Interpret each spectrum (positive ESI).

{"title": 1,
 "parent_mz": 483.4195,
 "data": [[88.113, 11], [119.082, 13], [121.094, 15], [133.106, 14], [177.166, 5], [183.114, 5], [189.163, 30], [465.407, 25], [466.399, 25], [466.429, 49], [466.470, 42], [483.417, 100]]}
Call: Precursor loses H2O to 465.407. By mass alone: 119.082 C4H11N2O2+, 88.113 C5H14N+. No confident formula. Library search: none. RT = 335 s

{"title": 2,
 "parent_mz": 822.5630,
 "data": [[184.073, 14, "C5H15NO4P+"], [339.290, 1, "C21H39O3+"], [340.293, 1], [385.273, 1], [386.277, 1], [639.497, 1], [681.514, 1], [763.486, 1], [804.550, 27, "C46H79NO8P+ (loss of H2O)"], [822.562, 100, "C46H81NO9P+ precursor"]]}
Call: Likely the lipid PC 38:6;O (C46H80NO9P, [M+H]+). RT = 296 s

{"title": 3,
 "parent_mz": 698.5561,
 "data": [[184.074, 7], [250.250, 5], [262.253, 49, "C18H32N+"], [280.264, 7, "C18H34NO+"], [500.483, 19, "C34H62NO+"], [502.494, 4], [514.458, 3], [515.461, 27], [518.493, 53, "C34H64NO2+"], [536.503, 6, "C34H66NO3+"], [638.447, 6], [639.454, 44], [680.543, 100, "C40H74NO7+ (loss of H2O)"], [696.342, 5]]}
Call: A weak lead: HexCer 34:2;O2, C40H75NO8, [M+H]+. RT = 310 s

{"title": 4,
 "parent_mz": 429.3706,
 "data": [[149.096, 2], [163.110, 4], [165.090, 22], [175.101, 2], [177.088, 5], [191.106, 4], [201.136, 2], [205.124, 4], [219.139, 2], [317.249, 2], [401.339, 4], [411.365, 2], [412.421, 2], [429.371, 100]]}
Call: The ion is C29H49O2+. A better scan would help confirm this. RT = 330 s

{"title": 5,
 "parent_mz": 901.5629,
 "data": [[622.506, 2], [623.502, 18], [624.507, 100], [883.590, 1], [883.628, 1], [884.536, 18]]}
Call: Tentative composition C47H83NO13P+. Class: Glycerophospholipids. What was isolated is the M+1 isotope of that ion. RT = 304 s

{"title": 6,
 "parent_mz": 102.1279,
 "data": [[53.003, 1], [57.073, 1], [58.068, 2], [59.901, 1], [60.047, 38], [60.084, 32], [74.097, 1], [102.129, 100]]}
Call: Tentative composition C6H16N+. Possibly formed in the source. RT = 297 s

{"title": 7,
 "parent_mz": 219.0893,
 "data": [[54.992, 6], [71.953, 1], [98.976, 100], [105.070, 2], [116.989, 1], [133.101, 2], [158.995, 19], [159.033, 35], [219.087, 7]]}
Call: Reads as metal adduct ion. RT = 297 s

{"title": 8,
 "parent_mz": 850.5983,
 "data": [[184.074, 13, "C5H15NO4P+"], [791.465, 1], [792.553, 1, "C45H79NO8P+ (loss of C3H6O)"], [832.585, 25, "C48H83NO8P+ (loss of H2O)"], [850.588, 100, "C48H85NO9P+ precursor"]]}
Call: Likely the lipid PC 40:6;O (C48H84NO9P, [M+H]+). RT = 312 s

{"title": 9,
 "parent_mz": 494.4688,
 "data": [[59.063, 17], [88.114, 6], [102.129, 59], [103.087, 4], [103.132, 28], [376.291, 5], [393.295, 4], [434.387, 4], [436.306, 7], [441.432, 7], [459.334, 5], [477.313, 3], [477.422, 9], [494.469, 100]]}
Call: By mass alone: 103.087 C4H11N2O+, 102.129 C6H16N+. No confident formula. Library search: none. RT = 280 s

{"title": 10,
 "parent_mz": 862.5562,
 "data": [[184.076, 3, "C12H10NO+"], [363.290, 35, "C23H39O3+"], [385.273, 17], [387.294, 4, "C28H37N+•"], [585.485, 7, "C38H65O4+"], [673.507, 3], [679.515, 4], [802.439, 4], [803.468, 3], [803.497, 4], [809.523, 3], [827.530, 5], [845.530, 14, "C48H78O10P+ (loss of NH3)"], [862.558, 100, "C48H81NO10P+ precursor"]]}
Call: Tentative composition C48H81NO10P+. RT = 286 s

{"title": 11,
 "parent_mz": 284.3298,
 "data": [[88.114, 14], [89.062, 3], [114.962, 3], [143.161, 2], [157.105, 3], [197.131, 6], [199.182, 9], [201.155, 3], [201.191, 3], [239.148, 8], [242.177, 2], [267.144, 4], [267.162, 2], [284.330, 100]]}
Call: Tentative composition C19H42N+. A better scan would help confirm this. RT = 292 s

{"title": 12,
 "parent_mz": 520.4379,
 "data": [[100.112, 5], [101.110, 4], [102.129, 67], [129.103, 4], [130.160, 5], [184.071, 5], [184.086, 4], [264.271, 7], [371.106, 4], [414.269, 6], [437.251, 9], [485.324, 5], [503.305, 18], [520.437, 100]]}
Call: By mass alone: 129.103 C6H13N2O+, 102.129 C6H16N+, 100.112 C6H14N+. No confident formula. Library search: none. RT = 280 s

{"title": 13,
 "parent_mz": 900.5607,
 "data": [[313.274, 1], [623.503, 100], [883.533, 15, "C47H80O13P+ (loss of NH3)"]]}
Call: Ion C47H83NO13P+, likely [M+NH4]+ of C47H79O13P; structure open. RT = 302 s

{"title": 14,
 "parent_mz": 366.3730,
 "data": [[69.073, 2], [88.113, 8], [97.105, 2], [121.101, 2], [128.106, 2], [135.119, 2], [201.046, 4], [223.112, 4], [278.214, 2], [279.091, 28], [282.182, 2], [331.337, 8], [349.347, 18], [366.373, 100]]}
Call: Precursor loses NH3 to 349.347, H2O + NH3 to 331.337. By mass alone: 121.101 C9H13+. No confident formula. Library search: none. RT = 325 s

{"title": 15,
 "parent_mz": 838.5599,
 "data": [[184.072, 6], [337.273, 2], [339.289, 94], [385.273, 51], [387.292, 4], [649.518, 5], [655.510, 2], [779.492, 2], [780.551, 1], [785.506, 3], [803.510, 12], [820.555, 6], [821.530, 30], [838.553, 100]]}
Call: Precursor loses NH3 to 821.530. No confident formula. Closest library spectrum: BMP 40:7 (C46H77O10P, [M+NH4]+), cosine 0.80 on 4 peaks; too weak to name it. RT = 299 s

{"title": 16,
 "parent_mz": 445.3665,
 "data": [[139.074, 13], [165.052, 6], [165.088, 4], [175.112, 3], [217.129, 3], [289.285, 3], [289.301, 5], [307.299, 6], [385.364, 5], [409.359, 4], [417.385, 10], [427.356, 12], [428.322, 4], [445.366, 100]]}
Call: Tentative composition C29H49O3+. A better scan would help confirm this. RT = 298 s

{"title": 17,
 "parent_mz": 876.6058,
 "data": [[250.253, 3], [262.254, 19, "C18H32N+"], [313.275, 3], [504.477, 8, "C33H62NO2+"], [516.478, 38, "C34H62NO2+"], [518.494, 4], [534.488, 71, "C34H64NO3+"], [552.498, 9, "C34H66NO4+"], [599.503, 41], [696.539, 43], [714.546, 7], [858.591, 100, "C46H84NO13+ (loss of H2O)"], [859.532, 8], [876.601, 80, "C46H86NO14+ precursor"]]}
Call: A weak lead: Hex2Cer 34:2;O3, C46H85NO14, [M+H]+. RT = 299 s

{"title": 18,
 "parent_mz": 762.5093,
 "data": [[184.072, 9], [185.069, 2], [279.262, 1], [364.252, 2], [399.256, 7, "C28H33NO+•"], [413.264, 3, "C19H42O7P+"], [573.488, 49, "C37H65O4+"], [621.489, 12, "C41H65O4+"], [682.544, 5, "C43H72NO5+ (loss of HPO3)"], [704.465, 2], [744.533, 1], [744.563, 3], [745.500, 7], [762.507, 100, "C43H73NO8P+ precursor"]]}
Call: Tentative composition C43H73NO8P+. A better scan would help confirm this. RT = 294 s

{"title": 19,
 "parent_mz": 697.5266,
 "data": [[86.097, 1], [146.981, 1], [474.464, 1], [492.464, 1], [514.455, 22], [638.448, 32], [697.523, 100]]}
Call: The ion is C37H75N2NaO6P+. RT = 308 s

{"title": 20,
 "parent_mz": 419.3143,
 "data": [[57.072, 5], [71.087, 16], [85.103, 11], [121.028, 3, "C7H5O2+"], [127.148, 11, "C9H19+"], [149.023, 81, "C8H5O3+"], [167.036, 2], [264.250, 2], [275.166, 18, "C17H23O3+"], [293.174, 12, "C17H25O4+"], [336.179, 2], [359.323, 2], [359.341, 2], [419.314, 100, "C26H43O4+ precursor"]]}
Call: [M+H]+ of C26H42O4; probably Diisononyl phthalate, CC(C)CCCCCCOC(=O)c1ccccc1C(=O)OCCCCCCC(C)C or a near isomer. RT = 292 s.
Ranked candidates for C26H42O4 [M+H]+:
  76% Diisononyl phthalate, CC(C)CCCCCCOC(=O)c1ccccc1C(=O)OCCCCCCC(C)C
  8% Bis(3,5,5-trimethylhexyl) phthalate, CC(CCOC(=O)c1ccccc1C(=O)OCCC(C)CC(C)(C)C)CC(C)(C)C
  16% something else

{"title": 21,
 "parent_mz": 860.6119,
 "data": [[250.252, 3], [262.252, 30, "C18H32N+"], [280.263, 4], [488.481, 3], [500.482, 17, "C34H62NO+"], [502.498, 2], [518.493, 82, "C34H64NO2+"], [536.503, 14, "C34H66NO3+"], [680.545, 49, "C40H74NO7+"], [698.555, 16, "C40H76NO8+"], [802.535, 2], [842.599, 100, "C46H84NO12+ (loss of H2O)"], [860.609, 59, "C46H86NO13+ precursor"]]}
Call: A weak lead: Hex2Cer 34:2;O2, C46H85NO13, [M+H]+. RT = 312 s

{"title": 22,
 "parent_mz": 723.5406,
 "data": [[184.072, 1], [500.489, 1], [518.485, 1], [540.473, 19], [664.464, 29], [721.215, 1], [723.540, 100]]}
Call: Tentative composition C39H77N2NaO6P+. RT = 310 s

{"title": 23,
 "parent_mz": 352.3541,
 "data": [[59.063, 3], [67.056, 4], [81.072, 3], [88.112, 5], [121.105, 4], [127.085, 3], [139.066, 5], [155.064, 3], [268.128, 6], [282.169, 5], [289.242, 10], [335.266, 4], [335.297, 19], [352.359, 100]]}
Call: By mass alone: 88.112 C5H14N+. No confident formula. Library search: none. RT = 294 s

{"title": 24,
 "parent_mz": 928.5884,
 "data": [[341.306, 1], [651.534, 100], [911.562, 17, "C49H84O13P+ (loss of NH3)"], [928.589, 19, "C49H87NO13P+ precursor"]]}
Call: A weak lead: PI 40:6, C49H83O13P, [M+NH4]+. RT = 335 s

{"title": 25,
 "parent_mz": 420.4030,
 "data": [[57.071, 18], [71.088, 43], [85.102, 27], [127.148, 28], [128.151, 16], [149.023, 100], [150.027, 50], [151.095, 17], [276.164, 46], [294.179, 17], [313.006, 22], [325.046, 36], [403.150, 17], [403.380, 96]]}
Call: Ion C24H54NO4+, likely [M+NH4]+ of C24H50O4; structure open. RT = 284 s

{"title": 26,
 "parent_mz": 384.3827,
 "data": [[171.138, 13, "C10H19O2+"], [181.160, 9, "C12H21O+"], [195.172, 12], [199.168, 10, "C12H23O2+"], [213.186, 11, "C13H25O2+"], [223.203, 10], [241.218, 13], [255.236, 12], [269.243, 11], [297.226, 12], [311.298, 14], [349.344, 15], [367.357, 100, "C24H47O2+ (loss of NH3)"], [384.386, 39, "C24H50NO2+ precursor"]]}
Call: Tentative composition C24H50NO2+. A better scan would help confirm this. RT = 294 s

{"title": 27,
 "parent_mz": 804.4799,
 "data": [[184.074, 18], [207.998, 17, "C3H8NNaO6P+"], [413.269, 98], [414.270, 100], [597.484, 10], [619.470, 32], [645.480, 10], [663.497, 27], [717.439, 8], [745.470, 5], [745.486, 7], [786.503, 18], [786.575, 5], [786.601, 4]]}
Call: Tentative composition C42H72NNaO10P+. Class: Glycerophospholipids. Another ion of the same compound would help confirm this. RT = 291 s

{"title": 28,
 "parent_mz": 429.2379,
 "data": [[102.126, 4], [125.000, 1], [165.092, 7, "C10H13O2+"], [429.241, 100, "C24H33N2O5+ precursor"]]}
Call: Tentatively Falipamil, COc1ccc(CCN(C)CCCN2Cc3cc(OC)c(OC)cc3C2=O)cc1OC or a related isomer (C24H32N2O5, [M+H]+). RT = 298 s.
Ranked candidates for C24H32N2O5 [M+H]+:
  37% Falipamil, COc1ccc(CCN(C)CCCN2Cc3cc(OC)c(OC)cc3C2=O)cc1OC
  63% something else

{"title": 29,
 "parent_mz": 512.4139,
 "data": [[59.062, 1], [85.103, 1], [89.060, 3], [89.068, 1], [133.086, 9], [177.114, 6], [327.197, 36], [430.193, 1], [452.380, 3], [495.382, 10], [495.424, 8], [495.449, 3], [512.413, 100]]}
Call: Tentative composition C26H58NO8+. A better scan would help confirm this. RT = 285 s

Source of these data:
Sample metadata: run type: pooled QC
Study: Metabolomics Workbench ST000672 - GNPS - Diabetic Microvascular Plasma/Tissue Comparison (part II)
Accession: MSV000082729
